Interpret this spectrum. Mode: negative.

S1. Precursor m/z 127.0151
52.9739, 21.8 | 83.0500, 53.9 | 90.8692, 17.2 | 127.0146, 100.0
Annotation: Tentative composition C4H3N2O3-. The spectrum may be mixed. Elutes at 363 s. CE 35.

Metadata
Organism: Homo sapiens
Acquired on: Thermo Orbitrap Fusion Lumos Tribrid
Material: pre-infusion CD19 CAR-T cells
Method: reversed-phase negative mode
Clinical group: leukemia
Sample: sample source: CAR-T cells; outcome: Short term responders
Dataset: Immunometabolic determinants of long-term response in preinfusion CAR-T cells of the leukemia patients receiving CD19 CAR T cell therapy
